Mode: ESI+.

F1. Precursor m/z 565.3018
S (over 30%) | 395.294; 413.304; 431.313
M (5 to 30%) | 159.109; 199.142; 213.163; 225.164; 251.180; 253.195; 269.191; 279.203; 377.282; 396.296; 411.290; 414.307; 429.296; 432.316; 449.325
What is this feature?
C27H49O10S+; most likely C27H48O10S as [M+H]+. No structure assigned. Likely class: Steroids and steroid derivatives. RT = 3.8 min.
Peak assignments: 213.163 = C16H21+ | 225.164 = C17H21+ | 253.195 = C19H25+ | 395.294 = C24H43O2S+ (loss of C3H6O8) | 411.290 = C24H43O3S+ (loss of C3H6O7) | 413.304 = C24H45O3S+ (loss of C3H4O7) | 449.325 = C24H49O5S+ (loss of C3O5)

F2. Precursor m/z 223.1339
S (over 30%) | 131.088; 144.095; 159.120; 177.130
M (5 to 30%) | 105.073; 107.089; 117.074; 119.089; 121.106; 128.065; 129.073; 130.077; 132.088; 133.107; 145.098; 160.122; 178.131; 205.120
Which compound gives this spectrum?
Tentative composition C13H19O3+. Some main peaks are unassigned, so the spectrum may be mixed. RT = 3.8 min

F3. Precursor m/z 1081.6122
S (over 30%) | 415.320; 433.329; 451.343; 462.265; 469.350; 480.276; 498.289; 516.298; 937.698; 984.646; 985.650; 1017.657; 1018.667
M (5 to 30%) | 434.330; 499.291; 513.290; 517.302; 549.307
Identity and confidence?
C54H94N2NaO14S2+; most likely C27H47NO7S as [2M+Na]+. No structure assigned. This ion alone may not settle the call. RT = 4.1 min.
Peak assignments: 985.650 = C54H94N2NaO10S+ (loss of O4S) | 1017.657 = C54H94N2NaO14+ (loss of S2)

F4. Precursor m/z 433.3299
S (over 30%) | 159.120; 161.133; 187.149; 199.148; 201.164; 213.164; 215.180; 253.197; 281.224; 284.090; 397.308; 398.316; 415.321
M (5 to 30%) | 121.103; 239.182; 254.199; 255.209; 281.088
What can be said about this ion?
Ion formula C27H45O4+; adduct and structure open. Some main peaks are unassigned, so the spectrum may be mixed. RT = 4.1 min

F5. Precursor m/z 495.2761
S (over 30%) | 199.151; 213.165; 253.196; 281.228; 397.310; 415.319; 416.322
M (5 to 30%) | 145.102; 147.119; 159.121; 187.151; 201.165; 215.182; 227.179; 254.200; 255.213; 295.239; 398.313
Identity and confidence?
C27H43O6S+; most likely C27H46O8S as [M+H-2H2O]+. No structure assigned. Likely class: Steroids and steroid derivatives. RT = 4.1 min.
Structure candidates for C27H46O8S [M+H-2H2O]+, most likely first: CC(CCC1OCC1COS(=O)(=O)O)C1CCC2C3C(O)CC4CC(O)CCC4(C)C3CC(O)C12C (in silico): 0.08 | CC(COS(=O)(=O)O)C(=O)CCC(C)C1CCC2C3C(O)CC4CC(O)CCC4(C)C3CC(O)C12C (in silico): 0.03 | other: 0.89
Peak assignments: 145.102 = C11H13+ | 147.119 = C8H19S+ | 159.121 = C9H19S+ | 187.151 = C11H23S+ | 199.151 = C12H23S+ | 213.165 = C16H21+ | 215.182 = C13H27S+ | 227.179 = C17H23+ | 255.213 = C16H31S+ | 295.239 = C22H31+ | 397.310 = C27H41O2+ (loss of H2O4S) | 415.319 = C27H43O3+ (loss of SO3)

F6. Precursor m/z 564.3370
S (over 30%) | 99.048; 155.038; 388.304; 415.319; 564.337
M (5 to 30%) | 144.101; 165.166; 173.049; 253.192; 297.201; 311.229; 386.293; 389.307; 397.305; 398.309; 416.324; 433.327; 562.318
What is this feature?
C27H51N2O8S+; most likely C27H47NO8S as [M+NH4]+. No structure assigned. The selected precursor is its M+1 isotope peak. RT = 4.2 min

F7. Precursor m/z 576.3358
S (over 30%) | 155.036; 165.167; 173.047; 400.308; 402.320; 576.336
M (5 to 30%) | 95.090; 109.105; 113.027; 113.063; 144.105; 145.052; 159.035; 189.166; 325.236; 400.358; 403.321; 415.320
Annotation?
Tentative composition C29H52NO8S+. The selected precursor is its M+2 isotope peak. RT = 4.2 min

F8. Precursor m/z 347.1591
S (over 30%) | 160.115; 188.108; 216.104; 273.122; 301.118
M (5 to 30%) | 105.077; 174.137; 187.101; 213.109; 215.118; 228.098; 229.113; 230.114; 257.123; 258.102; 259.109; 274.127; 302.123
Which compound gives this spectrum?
C18H23N2O5+; most likely C18H22N2O5 as [M+H]+. No structure assigned. A better scan would help confirm this. RT = 4.2 min.
Peak assignments: 188.108 = C12H14NO+ (loss of C6H9NO4) | 215.118 = C13H15N2O+ (loss of C5H8O4) | 216.104 = C13H14NO2+ (loss of C5H9NO3) | 259.109 = C14H15N2O3+ (loss of C4H8O2) | 273.122 = C15H17N2O3+ (loss of C3H6O2) | 301.118 = C16H17N2O4+ (loss of C2H6O)

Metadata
Source given for the study: animalia
Acquired on: maXis
Preparation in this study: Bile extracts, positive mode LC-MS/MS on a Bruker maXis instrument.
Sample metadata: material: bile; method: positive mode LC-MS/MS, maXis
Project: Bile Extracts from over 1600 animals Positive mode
